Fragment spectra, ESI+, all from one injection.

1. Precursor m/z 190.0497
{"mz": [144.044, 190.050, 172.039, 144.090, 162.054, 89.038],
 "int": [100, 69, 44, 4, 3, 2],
 "assignment": ["C9H6NO+", "precursor", "C10H6NO2+", "", "", ""]}
Annotation?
Likely Kynurenic acid, O=C(O)c1cc(=O)c2ccccc2[nH]1 (C10H7NO3, [M+H]+). Retention time: 1.3 min.
Structure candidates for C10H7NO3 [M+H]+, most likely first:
- Kynurenic acid, O=C(O)c1cc(=O)c2ccccc2[nH]1 (78%)
- 8-hydroxy-2-quinolinecarboxylic acid, O=C(O)c1ccc2cccc(O)c2n1 (4%)
- something else (18%)

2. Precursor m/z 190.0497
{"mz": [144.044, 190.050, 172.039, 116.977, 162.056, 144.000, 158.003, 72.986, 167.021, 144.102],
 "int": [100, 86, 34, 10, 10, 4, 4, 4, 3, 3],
 "assignment": ["C9H6NO+", "precursor", "C10H6NO2+", "", "", "", "", "", "", ""]}
Annotation?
C10H8NO3+; most likely C10H7NO3 as [M+H]+. No structure assigned. This scan alone may not settle the call. Retention time: 1.3 min.
Structure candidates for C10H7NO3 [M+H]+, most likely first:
- Kynurenic acid, O=C(O)c1cc(=O)c2ccccc2[nH]1 (31%)
- something else (69%)

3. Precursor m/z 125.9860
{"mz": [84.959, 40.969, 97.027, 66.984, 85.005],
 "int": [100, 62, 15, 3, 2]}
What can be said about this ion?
Likely inorganic or metal-containing ion. Retention time: 1.3 min.

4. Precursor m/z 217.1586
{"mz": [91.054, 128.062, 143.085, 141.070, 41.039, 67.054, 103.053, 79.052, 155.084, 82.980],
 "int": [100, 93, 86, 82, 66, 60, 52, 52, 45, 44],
 "assignment": ["C7H7+", "C10H8+•", "C11H11+", "", "C3H5+", "C5H7+", "C8H7+", "", "", ""]}
Best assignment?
C15H21O+; most likely C15H20O as [M+H]+. No structure assigned. Retention time: 1.4 min.

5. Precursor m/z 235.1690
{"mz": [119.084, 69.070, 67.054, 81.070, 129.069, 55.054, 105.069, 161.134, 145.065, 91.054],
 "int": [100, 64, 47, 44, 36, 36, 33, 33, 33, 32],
 "assignment": ["", "C5H9+", "C5H7+", "C6H9+", "C10H9+", "C4H7+", "C8H9+", "", "", "C7H7+"]}
What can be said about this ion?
C15H23O2+; most likely C15H22O2 as [M+H]+. No structure assigned. Retention time: 1.4 min.

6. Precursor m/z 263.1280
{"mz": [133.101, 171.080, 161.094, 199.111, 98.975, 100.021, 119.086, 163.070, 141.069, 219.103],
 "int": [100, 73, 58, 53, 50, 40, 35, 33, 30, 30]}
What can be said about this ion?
C15H19O4+; most likely C15H18O4 as [M+H]+. No structure assigned. Retention time: 1.4 min.

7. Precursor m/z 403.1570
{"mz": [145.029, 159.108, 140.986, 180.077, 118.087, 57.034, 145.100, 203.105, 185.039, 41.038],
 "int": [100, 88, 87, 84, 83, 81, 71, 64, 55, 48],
 "assignment": ["C9H5O2+", "", "", "C10H12O3+•", "", "C3H5O+", "C11H13+", "C11H16NaO2+", "", "C3H5+"]}
Which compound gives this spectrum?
Ion formula probably C16H28NaO10+. This scan alone may not settle the call. Retention time: 1.4 min.

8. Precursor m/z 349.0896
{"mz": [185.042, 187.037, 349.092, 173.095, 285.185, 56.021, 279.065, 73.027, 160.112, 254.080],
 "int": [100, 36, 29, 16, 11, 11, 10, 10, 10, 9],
 "assignment": ["C6H10NaO5+", "", "precursor", "C12H13O+", "", "", "", "C3H5O2+", "", ""]}
What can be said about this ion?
Likely O=C(O)C=Cc1ccccc1OC1OC(CO)C(O)C(O)C1O or a close isomer (C15H18O8, [M+Na]+). Retention time: 1.4 min.
Structure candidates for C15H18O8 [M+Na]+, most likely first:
- O=C(O)C=Cc1ccccc1OC1OC(CO)C(O)C(O)C1O (16%)
- O=C(O)C(=Cc1ccccc1)OC1OC(CO)C(O)C(O)C1O (10%)
- Coumaroyl Hexoside, O=C(C=Cc1ccc(O)cc1)OC1OC(CO)C(O)C(O)C1O (5%)
- O=C(C=Cc1ccccc1O)OC1OC(CO)C(O)C(O)C1O (4%)
- something else (65%)

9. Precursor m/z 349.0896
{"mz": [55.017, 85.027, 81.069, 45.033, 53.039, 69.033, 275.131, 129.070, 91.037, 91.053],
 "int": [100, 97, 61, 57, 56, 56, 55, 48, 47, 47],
 "assignment": ["C3H3O+", "C2H6NaO2+", "C6H9+", "C2H5O+", "C4H5+", "C4H5O+", "", "C10H9+", "", "C7H7+"]}
Identity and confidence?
C15H18NaO8+; most likely C15H18O8 as [M+Na]+. No structure assigned. This scan alone may not settle the call. Retention time: 1.4 min.
Structure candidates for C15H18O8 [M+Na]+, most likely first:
- O=C(O)C=Cc1ccccc1OC1OC(CO)C(O)C(O)C1O (9%)
- O=C(C=C(O)c1ccccc1)OC1OC(CO)C(O)C(O)C1O (4%)
- O=C(O)C=Cc1ccc(OC2OC(CO)C(O)C(O)C2O)cc1 (3%)
- something else (84%)

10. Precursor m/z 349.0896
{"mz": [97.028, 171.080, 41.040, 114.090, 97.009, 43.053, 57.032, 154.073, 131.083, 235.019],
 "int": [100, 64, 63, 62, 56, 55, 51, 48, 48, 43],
 "assignment": ["C5H5O2+", "C12H11O+", "", "", "", "", "C3H5O+", "", "", "C9H8NaO6+"]}
Annotation?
Likely O=C(O)C=Cc1ccccc1OC1OC(CO)C(O)C(O)C1O or a close isomer (C15H18O8, [M+Na]+). This scan alone may not settle the call. Retention time: 1.4 min.
Structure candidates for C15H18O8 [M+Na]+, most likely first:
- O=C(O)C=Cc1ccccc1OC1OC(CO)C(O)C(O)C1O (40%)
- O=C(O)C(=Cc1ccccc1)OC1OC(CO)C(O)C(O)C1O (7%)
- O=C(O)C=Cc1ccc(OC2OC(CO)C(O)C(O)C2O)cc1 (5%)
- Coumaroyl Hexoside, O=C(C=Cc1ccc(O)cc1)OC1OC(CO)C(O)C(O)C1O (3%)
- O=C(C=Cc1ccccc1O)OC1OC(CO)C(O)C(O)C1O (3%)
- something else (42%)

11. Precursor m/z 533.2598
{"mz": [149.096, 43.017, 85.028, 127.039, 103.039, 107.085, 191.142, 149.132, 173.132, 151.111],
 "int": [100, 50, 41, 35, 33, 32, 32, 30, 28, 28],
 "assignment": ["C10H13O+", "C2H3O+", "C4H5O2+", "C6H7O3+", "C4H7O3+", "C8H11+", "C13H19O+", "C11H17+", "C13H17+", "C10H15O+"]}
Which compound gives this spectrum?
Ion formula probably C25H41O12+. Retention time: 1.4 min.
Structure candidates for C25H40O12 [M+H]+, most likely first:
- CC(CCC1C(CO)=CC(=O)CC1(C)C)OC1OC(CO)C(O)C(OC(=O)CC(C)(O)CC(=O)O)C1O (20%)
- CC1=CC(=O)CC(C)(C)C1C=CC(C)OC1OC(COC2OC(CO)C(O)C(O)C2O)C(O)C(O)C1O (7%)
- something else (73%)

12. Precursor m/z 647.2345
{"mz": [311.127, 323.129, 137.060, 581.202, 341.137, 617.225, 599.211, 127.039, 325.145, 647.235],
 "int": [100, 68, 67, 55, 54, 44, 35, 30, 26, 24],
 "assignment": ["C19H19O4+", "", "C8H9O2+", "C31H33O11+", "C20H21O5+", "C31H37O13+", "C31H35O12+", "C6H7O3+", "C20H21O4+", "precursor"]}
Best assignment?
Ion formula probably C32H39O14+. Retention time: 1.5 min.

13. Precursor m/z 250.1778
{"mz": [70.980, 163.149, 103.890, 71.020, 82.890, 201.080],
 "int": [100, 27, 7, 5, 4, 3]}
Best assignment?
Composition C13H25NNaO2+; not identified further. This ion alone may not settle the call. Much of the strong signal is not assigned to this ion. Retention time: 1.9 min.

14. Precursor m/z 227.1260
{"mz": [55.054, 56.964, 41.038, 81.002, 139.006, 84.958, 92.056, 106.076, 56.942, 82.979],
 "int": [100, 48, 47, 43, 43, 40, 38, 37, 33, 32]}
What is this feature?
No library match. No formula scored well. Low-mass fragments fit 55.054 C4H7+, 41.038 C3H5+. Retention time: 1.9 min.

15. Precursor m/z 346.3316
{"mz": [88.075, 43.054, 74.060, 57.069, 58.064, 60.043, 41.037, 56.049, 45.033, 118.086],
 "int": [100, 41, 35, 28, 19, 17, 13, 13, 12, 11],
 "assignment": ["C4H10NO+", "C3H7+", "C3H8NO+", "C4H9+", "C3H8N+", "C2H6NO+", "", "C3H6N+", "C2H5O+", "C5H12NO2+"]}
Identity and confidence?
C20H44NO3+; most likely C20H43NO3 as [M+H]+. No structure assigned. Retention time: 1.9 min.
Structure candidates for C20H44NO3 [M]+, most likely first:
- CCCCCCCCCCCCCCCC[N+](O)(CCO)CCO (in silico) (17%)
- something else (83%)

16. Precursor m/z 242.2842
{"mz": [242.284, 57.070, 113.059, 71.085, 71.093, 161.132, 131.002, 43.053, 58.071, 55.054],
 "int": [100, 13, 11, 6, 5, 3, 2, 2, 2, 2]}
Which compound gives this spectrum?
Composition C16H36N+; not identified further. Retention time: 2.0 min.

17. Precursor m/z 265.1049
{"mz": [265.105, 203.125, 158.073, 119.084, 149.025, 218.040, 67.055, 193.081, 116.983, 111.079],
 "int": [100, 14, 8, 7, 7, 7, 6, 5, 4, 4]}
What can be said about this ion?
Ion formula probably C12H18NaO5+. This scan alone may not settle the call. Retention time: 2.0 min.

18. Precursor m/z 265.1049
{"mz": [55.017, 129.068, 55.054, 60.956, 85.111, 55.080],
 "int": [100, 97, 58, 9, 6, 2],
 "assignment": ["C3H3O+", "C10H9+", "C4H7+", "", "", ""]}
Identity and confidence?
Ion formula probably C12H18NaO5+. Retention time: 2.0 min.
Structure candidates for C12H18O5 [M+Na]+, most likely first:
- 1-(2-prop-2-enoyloxypropoxy)propan-2-yl prop-2-enoate, C=CC(=O)OC(C)COCC(C)OC(=O)C=C (13%)
- something else (87%)

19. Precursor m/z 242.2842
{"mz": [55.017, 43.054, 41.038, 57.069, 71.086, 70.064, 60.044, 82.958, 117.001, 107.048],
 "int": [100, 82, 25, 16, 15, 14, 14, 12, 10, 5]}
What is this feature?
Composition C16H36N+; not identified further. Retention time: 2.1 min.

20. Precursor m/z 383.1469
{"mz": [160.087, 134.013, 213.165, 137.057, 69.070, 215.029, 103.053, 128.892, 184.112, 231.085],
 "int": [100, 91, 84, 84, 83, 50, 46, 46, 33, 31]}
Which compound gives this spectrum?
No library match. No formula scored well. Low-mass fragments fit 69.070 C5H9+. Retention time: 2.1 min.

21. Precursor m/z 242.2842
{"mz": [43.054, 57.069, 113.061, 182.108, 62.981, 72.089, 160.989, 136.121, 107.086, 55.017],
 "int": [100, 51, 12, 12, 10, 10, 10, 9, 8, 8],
 "assignment": ["C3H7+", "C4H9+", "", "", "", "", "", "", "", ""]}
What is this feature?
Composition C16H36N+; not identified further. Likely class: Organonitrogen compounds. This scan alone may not settle the call. Retention time: 2.1 min.

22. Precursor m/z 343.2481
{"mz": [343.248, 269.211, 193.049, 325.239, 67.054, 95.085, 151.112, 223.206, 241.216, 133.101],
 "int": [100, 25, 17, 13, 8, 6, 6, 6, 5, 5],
 "assignment": ["precursor", "C16H29O3+", "", "C19H33O4+", "C5H7+", "C7H11+", "C10H15O+", "C15H27O+", "C15H29O2+", "C10H13+"]}
Identity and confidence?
Ion formula probably C19H35O5+. Retention time: 2.1 min.
Structure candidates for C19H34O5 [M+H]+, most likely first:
- 2-(hydroxymethyl)-1,4-dioxacycloicosane-5,20-dione, O=C1CCCCCCCCCCCCCCC(=O)OC(CO)CO1 (15%)
- 2,2,14,14-tetramethyl-8-oxopentadecanedioic acid, CC(C)(CCCCCC(=O)CCCCCC(C)(C)C(=O)O)C(=O)O (6%)
- CCOC(=O)C(C)(C)CCCCCC(=O)CCCC(C)(C)C(=O)O (in silico) (3%)
- something else (76%)

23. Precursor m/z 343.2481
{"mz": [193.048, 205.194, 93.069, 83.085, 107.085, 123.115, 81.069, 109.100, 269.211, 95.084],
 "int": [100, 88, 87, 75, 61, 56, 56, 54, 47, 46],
 "assignment": ["", "C15H25+", "C7H9+", "C6H11+", "C8H11+", "C9H15+", "C6H9+", "C8H13+", "C16H29O3+", "C7H11+"]}
What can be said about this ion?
C19H35O5+; most likely C19H34O5 as [M+H]+. No structure assigned. Retention time: 2.1 min.

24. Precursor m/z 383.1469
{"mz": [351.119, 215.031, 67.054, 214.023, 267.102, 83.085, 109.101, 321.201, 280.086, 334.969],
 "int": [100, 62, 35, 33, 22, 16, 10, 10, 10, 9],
 "assignment": ["C19H20NaO5+", "C10H8NaO4+", "C5H7+", "C10H7NaO4+•", "C17H15O3+", "C6H11+", "C8H13+", "", "", ""]}
What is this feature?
Ion formula probably C20H24NaO6+. Retention time: 2.1 min.

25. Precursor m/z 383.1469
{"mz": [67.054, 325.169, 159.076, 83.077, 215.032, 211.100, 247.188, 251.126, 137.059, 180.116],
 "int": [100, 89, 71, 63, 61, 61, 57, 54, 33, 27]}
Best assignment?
Composition C20H24NaO6+; not identified further. This scan alone may not settle the call. Much of the strong signal is not assigned to this ion. Retention time: 2.1 min.

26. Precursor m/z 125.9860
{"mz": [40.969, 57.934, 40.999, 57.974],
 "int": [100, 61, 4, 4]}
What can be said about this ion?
Likely inorganic or metal-containing ion. This scan alone may not settle the call. Retention time: 2.2 min.

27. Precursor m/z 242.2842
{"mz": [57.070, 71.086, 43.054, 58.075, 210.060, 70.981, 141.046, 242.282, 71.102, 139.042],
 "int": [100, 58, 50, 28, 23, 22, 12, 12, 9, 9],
 "assignment": ["C4H9+", "C5H11+", "C3H7+", "", "", "", "", "precursor", "", ""]}
Which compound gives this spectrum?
Composition C16H36N+; not identified further. Likely class: Organonitrogen compounds. This scan alone may not settle the call. Retention time: 2.2 min.

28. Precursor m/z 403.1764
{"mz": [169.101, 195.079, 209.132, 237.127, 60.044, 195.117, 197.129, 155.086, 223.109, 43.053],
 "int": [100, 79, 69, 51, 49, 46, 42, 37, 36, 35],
 "assignment": ["C13H13+", "C14H11O+", "C16H17+", "C17H17O+", "", "C15H15+", "", "", "C16H15O+", "C3H7+"]}
Which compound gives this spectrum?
Ion formula probably C22H27O7+. Retention time: 2.3 min.

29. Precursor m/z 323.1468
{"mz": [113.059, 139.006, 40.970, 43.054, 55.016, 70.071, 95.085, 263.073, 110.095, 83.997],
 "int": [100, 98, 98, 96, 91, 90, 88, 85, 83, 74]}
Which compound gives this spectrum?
Ion formula probably C15H24NaO6+. This scan alone may not settle the call. Much of the strong signal is not assigned to this ion. Retention time: 2.3 min.

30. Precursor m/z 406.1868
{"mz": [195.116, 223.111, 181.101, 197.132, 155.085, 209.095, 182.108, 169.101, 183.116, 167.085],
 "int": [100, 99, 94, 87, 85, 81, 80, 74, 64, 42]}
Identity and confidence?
Likely calcium adduct ion: CaC17H34O8+. Retention time: 2.3 min.

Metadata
Species: Thapsia garganica
Preparation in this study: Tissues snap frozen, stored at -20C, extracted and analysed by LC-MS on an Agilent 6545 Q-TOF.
Dataset: Thapsia Chemical Defense
Accession: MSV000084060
